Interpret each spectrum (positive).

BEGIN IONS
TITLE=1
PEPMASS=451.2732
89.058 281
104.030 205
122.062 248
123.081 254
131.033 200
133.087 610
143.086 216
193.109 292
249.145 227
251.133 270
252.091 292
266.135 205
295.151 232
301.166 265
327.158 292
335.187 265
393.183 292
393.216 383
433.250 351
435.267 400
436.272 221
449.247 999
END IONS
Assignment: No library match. Formula: undetermined. Low-mass fragments fit 143.086 C11H11+, 123.081 C8H11O+. Eluted at 222 s.

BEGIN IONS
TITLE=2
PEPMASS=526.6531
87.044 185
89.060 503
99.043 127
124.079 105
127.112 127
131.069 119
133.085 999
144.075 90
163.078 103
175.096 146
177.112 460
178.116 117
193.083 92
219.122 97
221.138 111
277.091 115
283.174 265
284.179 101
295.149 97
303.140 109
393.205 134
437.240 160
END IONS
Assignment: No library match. Formula: undetermined. Low-mass fragments fit 127.112 C8H15O+, 89.060 C4H9O2+, 87.044 C4H7O2+. Eluted at 229 s.

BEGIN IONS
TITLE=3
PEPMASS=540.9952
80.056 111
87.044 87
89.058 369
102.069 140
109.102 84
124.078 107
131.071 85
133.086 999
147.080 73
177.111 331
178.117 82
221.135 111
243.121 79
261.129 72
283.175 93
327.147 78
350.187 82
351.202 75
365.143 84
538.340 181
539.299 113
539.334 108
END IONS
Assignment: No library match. Formula: undetermined. Low-mass fragments fit 131.071 C6H11O3+, 109.102 C8H13+, 87.044 C4H7O2+. Eluted at 231 s.

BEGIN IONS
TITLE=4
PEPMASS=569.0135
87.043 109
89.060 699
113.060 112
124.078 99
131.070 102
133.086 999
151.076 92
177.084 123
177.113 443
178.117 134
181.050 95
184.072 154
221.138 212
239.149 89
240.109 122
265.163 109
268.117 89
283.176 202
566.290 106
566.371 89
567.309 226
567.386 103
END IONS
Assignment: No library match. Formula: undetermined. Low-mass fragments fit 113.060 C6H9O2+, 89.060 C4H9O2+. Eluted at 233 s.

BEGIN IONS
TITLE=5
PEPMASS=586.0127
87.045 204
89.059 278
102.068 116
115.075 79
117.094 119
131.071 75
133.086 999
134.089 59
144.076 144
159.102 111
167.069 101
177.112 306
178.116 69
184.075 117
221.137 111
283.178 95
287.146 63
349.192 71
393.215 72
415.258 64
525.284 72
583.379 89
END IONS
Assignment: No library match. Formula: undetermined. Low-mass fragments fit 144.076 C5H10N3O2+, 131.071 C6H11O3+, 87.045 C4H7O2+. Eluted at 234 s.

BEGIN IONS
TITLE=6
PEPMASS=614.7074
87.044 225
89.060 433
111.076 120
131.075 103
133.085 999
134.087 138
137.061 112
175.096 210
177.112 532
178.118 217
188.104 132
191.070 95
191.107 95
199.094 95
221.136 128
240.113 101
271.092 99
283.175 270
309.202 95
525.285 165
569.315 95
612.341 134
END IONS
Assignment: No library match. Formula: undetermined. Low-mass fragments fit 137.061 C8H9O2+, 89.060 C4H9O2+, 87.044 C4H7O2+. Eluted at 237 s.

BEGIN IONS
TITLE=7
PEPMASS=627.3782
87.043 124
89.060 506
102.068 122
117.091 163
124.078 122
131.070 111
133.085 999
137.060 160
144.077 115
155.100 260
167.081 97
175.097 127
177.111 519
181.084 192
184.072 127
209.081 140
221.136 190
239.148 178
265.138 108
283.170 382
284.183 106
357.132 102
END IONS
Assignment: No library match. Formula: undetermined. Low-mass fragments fit 89.060 C4H9O2+, 87.043 C4H7O2+. Eluted at 237 s.

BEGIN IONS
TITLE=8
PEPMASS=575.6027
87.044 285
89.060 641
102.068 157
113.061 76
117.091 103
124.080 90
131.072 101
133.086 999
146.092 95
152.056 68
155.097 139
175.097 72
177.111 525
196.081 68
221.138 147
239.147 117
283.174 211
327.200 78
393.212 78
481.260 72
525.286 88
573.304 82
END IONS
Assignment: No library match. Formula: undetermined. Low-mass fragments fit 146.092 C5H12N3O2+, 113.061 C6H9O2+, 89.060 C4H9O2+, 87.044 C4H7O2+. Eluted at 247 s.

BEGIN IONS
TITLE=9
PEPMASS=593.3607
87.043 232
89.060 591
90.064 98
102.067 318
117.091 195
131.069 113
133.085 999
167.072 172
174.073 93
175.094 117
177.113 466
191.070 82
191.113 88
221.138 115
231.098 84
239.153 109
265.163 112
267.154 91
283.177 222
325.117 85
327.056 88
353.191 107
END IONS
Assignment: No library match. Formula: undetermined. Low-mass fragments fit 89.060 C4H9O2+, 87.043 C4H7O2+. Eluted at 249 s.

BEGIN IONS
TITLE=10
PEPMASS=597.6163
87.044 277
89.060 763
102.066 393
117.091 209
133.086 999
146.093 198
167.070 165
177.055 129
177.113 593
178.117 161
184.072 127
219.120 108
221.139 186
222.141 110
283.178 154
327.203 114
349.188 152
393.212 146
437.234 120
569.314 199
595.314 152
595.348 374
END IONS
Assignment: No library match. Formula: undetermined. Low-mass fragments fit 102.066 C3H8N3O+, 89.060 C4H9O2+, 87.044 C4H7O2+. Eluted at 249 s.

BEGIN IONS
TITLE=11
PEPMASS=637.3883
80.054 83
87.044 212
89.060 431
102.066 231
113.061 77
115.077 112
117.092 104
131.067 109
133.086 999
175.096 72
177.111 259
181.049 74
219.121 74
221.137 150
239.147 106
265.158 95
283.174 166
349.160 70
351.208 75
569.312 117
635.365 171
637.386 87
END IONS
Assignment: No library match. Formula: undetermined. Low-mass fragments fit 117.092 C6H13O2+, 113.061 C6H9O2+, 102.066 C3H8N3O+, 89.060 C4H9O2+, 87.044 C4H7O2+. Eluted at 252 s.

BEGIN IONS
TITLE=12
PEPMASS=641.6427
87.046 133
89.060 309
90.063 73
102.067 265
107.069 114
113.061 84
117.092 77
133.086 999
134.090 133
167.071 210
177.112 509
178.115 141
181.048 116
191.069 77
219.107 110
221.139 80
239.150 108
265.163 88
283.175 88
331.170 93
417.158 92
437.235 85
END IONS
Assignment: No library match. Formula: undetermined. Low-mass fragments fit 113.061 C6H9O2+, 89.060 C4H9O2+. Eluted at 252 s.

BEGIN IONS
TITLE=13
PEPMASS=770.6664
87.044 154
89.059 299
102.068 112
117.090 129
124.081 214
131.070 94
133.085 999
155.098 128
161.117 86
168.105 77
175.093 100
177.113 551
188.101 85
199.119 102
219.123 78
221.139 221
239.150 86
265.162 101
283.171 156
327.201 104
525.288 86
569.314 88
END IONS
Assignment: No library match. Formula: undetermined. Low-mass fragments fit 89.059 C4H9O2+, 87.044 C4H7O2+. Eluted at 268 s.

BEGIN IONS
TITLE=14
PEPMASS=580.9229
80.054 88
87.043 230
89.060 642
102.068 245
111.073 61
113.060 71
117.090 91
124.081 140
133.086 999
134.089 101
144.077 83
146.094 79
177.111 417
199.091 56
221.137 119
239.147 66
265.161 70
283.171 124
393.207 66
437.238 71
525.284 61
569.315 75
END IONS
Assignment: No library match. Formula: undetermined. Low-mass fragments fit 89.060 C4H9O2+, 87.043 C4H7O2+. Eluted at 269 s.

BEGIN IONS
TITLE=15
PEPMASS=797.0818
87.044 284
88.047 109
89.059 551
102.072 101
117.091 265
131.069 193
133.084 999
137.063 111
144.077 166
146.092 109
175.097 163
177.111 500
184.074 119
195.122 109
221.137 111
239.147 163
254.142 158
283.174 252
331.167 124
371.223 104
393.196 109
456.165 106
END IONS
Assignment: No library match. Formula: undetermined. Low-mass fragments fit 146.092 C5H12N3O2+, 89.059 C4H9O2+, 87.044 C4H7O2+. Eluted at 269 s.

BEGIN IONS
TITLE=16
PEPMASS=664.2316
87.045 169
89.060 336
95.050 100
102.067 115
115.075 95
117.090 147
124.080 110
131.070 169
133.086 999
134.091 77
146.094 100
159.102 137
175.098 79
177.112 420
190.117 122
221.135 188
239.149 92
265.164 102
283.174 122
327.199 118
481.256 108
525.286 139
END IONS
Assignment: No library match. Formula: undetermined. Low-mass fragments fit 159.102 C8H15O3+, 95.050 C6H7O+, 89.060 C4H9O2+, 87.045 C4H7O2+. Eluted at 270 s.

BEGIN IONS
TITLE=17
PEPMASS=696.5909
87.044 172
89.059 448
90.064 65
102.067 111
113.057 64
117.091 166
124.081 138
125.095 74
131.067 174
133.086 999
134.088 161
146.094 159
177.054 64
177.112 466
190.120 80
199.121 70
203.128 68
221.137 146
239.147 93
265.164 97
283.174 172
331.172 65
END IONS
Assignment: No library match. Formula: undetermined. Low-mass fragments fit 89.059 C4H9O2+, 87.044 C4H7O2+. Eluted at 271 s.

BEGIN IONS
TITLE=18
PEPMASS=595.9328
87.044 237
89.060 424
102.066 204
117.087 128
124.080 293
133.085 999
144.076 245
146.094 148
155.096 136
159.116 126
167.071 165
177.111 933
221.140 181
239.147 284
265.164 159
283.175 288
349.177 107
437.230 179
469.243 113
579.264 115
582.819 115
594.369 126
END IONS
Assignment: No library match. Formula: undetermined. Low-mass fragments fit 144.076 C5H10N3O2+, 89.060 C4H9O2+, 87.044 C4H7O2+. Eluted at 271 s.

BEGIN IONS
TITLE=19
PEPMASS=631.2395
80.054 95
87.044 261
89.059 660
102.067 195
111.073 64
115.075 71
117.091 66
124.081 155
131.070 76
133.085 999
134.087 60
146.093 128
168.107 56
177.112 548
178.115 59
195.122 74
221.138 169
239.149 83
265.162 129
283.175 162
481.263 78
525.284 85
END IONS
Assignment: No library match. Formula: undetermined. Low-mass fragments fit 89.059 C4H9O2+, 87.044 C4H7O2+. Eluted at 272 s.

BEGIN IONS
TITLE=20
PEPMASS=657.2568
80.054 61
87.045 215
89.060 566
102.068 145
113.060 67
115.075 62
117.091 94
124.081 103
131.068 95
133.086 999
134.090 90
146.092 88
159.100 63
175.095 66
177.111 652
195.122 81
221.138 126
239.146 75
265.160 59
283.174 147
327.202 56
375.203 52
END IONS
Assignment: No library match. Formula: undetermined. Low-mass fragments fit 146.092 C5H12N3O2+, 89.060 C4H9O2+, 87.045 C4H7O2+. Eluted at 273 s.

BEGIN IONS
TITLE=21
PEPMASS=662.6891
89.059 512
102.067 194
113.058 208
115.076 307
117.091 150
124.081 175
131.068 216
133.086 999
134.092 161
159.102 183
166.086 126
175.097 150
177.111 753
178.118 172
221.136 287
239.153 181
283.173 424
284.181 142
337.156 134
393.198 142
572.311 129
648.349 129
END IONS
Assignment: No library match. Formula: undetermined. Low-mass fragments fit 115.076 C6H11O2+, 89.059 C4H9O2+. Eluted at 274 s.

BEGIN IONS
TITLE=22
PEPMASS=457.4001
88.079 44
93.071 58 C7H9+
133.100 45
175.149 55 C13H19+
217.142 43
352.235 60
352.321 999 C22H42NO2+
353.323 239
354.329 113
END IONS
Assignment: Tentative composition C26H53N2O4+. Confidence 0.55. Eluted at 348 s.

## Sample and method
Organism or sample type: Homo sapiens
Mass spectrometer: maXis
Side: Right
Extract: methanol 100%
Material: face skin swab
Method: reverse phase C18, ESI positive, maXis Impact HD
Clinical group: transplant recipients, chronic illness
Time: lab visit
Treatment: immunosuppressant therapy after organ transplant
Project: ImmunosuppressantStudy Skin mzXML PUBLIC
